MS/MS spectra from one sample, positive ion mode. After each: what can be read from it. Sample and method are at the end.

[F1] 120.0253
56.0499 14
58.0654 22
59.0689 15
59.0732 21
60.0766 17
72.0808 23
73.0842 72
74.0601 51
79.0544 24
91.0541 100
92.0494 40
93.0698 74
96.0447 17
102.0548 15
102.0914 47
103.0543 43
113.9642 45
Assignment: No confident formula. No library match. Retention time: 12.1 min.

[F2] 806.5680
60.0810 3
67.0544 8 = C5H7+
69.0700 5 = C5H9+
70.0652 3
71.0730 6
81.0699 11 = C6H9+
83.0855 5 = C6H11+
86.0964 69 = C5H12N+
95.0855 10 = C7H11+
97.1012 3
104.1070 9 = C5H14NO+
109.1012 5 = C8H13+
121.1011 4
124.9998 6
146.9817 100 = C2H5NaO4P+
184.0733 94
185.0769 8
188.0081 4 = C4H8NNaO4P+
258.0034 4
521.2648 19 = C26H43NaO7P+
522.2672 8
523.2618 7
601.5189 10
623.5001 33
624.5027 11
747.4924 25 = C41H73NaO8P+
748.4935 10
806.5656 32 = C44H82NNaO8P+ (precursor)
Assignment: Tentative composition C44H82NNaO8P+. Retention time: 12.1 min.

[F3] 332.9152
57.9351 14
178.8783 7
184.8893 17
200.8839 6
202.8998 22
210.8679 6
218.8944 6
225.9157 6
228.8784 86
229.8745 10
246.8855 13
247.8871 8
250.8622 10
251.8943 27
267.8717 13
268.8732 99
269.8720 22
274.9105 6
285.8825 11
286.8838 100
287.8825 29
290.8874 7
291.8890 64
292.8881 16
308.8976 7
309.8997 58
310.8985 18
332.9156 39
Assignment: Reads as inorganic or metal-containing ion. Retention time: 12.1 min.

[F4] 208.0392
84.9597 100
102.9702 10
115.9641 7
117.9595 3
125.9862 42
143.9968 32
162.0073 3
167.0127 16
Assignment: Reads as calcium adduct ion (CaC7H10N3O2+). Retention time: 12.2 min.

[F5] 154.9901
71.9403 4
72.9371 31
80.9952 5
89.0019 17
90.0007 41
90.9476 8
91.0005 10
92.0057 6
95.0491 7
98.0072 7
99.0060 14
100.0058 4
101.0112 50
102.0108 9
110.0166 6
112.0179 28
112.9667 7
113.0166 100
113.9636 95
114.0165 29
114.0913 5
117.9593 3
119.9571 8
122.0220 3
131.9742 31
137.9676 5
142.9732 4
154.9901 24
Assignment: Reads as iron adduct ion (FeC4H7N2O+). Retention time: 12.2 min.

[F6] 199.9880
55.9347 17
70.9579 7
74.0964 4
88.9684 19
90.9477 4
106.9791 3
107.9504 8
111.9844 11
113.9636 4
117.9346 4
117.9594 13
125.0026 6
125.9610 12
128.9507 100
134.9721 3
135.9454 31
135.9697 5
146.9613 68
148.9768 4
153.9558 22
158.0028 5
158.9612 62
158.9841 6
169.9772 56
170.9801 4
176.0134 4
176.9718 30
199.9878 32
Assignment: Reads as inorganic or metal-containing ion. Retention time: 12.2 min.

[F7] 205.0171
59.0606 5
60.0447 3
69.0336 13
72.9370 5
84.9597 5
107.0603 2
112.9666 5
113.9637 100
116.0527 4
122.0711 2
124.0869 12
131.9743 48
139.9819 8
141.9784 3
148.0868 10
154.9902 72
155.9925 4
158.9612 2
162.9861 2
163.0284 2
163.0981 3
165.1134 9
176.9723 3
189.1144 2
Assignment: Reads as iron adduct ion (FeC7H9N4+). Retention time: 12.2 min.

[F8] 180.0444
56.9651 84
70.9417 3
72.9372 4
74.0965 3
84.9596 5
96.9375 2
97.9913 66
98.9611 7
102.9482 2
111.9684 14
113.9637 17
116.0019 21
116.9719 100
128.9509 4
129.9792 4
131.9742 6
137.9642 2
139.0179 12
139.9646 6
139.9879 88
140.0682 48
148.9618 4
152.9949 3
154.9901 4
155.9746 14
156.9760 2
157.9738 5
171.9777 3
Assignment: Reads as calcium adduct ion (CaC6H10N3O+). A better scan would help confirm this. Retention time: 12.2 min.

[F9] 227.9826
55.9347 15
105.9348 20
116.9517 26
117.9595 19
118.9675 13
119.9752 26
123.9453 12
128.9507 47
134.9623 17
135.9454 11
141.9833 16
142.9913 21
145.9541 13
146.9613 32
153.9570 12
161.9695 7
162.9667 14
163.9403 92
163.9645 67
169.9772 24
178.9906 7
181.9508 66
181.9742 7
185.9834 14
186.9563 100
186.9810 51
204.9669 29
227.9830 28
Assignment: Reads as inorganic or metal-containing ion. Retention time: 12.2 min.

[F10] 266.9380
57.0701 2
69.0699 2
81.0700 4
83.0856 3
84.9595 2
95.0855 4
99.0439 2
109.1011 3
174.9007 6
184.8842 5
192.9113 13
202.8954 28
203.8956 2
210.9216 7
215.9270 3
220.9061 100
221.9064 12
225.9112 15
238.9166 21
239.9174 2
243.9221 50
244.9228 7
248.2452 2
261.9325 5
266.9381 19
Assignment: Reads as inorganic or metal-containing ion. Retention time: 12.2 min.

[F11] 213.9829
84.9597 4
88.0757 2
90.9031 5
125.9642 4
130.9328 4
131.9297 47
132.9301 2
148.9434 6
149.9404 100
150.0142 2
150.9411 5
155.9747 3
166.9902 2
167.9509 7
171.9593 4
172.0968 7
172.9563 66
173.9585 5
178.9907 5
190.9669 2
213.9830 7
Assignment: Reads as inorganic or metal-containing ion. Retention time: 12.2 min.

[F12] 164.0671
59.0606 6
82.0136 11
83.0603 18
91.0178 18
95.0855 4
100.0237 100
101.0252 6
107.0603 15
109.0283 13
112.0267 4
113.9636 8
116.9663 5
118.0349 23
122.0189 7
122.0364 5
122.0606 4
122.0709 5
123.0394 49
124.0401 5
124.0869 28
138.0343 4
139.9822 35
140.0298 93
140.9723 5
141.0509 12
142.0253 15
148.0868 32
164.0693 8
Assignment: Small ions: 59.0606 C2H7N2+. No confident formula. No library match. Retention time: 12.2 min.

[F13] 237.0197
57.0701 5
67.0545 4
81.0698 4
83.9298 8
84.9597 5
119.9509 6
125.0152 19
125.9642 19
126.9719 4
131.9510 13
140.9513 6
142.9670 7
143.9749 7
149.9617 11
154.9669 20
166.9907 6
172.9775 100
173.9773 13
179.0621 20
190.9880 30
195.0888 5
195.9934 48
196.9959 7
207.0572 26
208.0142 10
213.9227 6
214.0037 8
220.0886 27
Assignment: Reads as inorganic or metal-containing ion. Retention time: 12.2 min.

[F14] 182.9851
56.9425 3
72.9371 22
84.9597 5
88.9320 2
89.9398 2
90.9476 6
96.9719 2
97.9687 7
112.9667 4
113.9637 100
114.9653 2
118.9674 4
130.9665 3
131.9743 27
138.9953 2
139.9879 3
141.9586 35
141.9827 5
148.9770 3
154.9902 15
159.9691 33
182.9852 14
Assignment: Reads as inorganic or metal-containing ion. Retention time: 12.3 min.

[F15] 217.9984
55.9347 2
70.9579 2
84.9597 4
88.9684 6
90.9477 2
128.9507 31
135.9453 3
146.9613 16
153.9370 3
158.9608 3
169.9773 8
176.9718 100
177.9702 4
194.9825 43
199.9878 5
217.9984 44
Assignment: Reads as inorganic or metal-containing ion. Retention time: 12.3 min.

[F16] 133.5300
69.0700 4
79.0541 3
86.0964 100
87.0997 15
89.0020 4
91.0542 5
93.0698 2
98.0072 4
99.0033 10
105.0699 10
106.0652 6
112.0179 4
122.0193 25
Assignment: No confident formula. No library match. Retention time: 12.3 min.

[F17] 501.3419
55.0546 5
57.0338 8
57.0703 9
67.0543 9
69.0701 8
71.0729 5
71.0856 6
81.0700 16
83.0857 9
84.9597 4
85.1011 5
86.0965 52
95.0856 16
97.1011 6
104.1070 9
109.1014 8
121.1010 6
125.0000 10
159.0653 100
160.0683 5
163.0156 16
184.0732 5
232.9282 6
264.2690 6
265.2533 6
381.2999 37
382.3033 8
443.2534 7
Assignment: Small ions: 159.0653 C7H11O4+, 121.1010 C9H13+, 109.1014 C8H13+, 104.1070 C5H14NO+, 97.1011 C7H13+, 95.0856 C7H11+, 86.0965 C5H12N+, 83.0857 C6H11+, 81.0700 C6H9+, 71.0856 C5H11+, 69.0701 C5H9+, 67.0543 C5H7+, 57.0703 C4H9+, 57.0338 C3H5O+, 55.0546 C4H7+. No confident formula. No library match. Retention time: 12.3 min.

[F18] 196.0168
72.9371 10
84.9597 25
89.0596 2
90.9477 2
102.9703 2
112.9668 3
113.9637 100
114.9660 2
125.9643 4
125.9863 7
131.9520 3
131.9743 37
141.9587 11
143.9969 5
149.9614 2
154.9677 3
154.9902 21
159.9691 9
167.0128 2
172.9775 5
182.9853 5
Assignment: Reads as inorganic or metal-containing ion. Retention time: 12.3 min.

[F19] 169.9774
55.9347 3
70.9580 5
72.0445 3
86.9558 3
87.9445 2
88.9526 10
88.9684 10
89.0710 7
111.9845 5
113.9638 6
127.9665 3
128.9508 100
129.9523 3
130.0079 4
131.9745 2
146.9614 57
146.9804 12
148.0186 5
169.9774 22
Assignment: Reads as inorganic or metal-containing ion. Retention time: 12.3 min.

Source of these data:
Organism or sample type: Baboon
MS platform: Q Exactive
Study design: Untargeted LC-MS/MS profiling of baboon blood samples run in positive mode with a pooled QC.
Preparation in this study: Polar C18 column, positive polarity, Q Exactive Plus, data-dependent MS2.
Material: blood
Method: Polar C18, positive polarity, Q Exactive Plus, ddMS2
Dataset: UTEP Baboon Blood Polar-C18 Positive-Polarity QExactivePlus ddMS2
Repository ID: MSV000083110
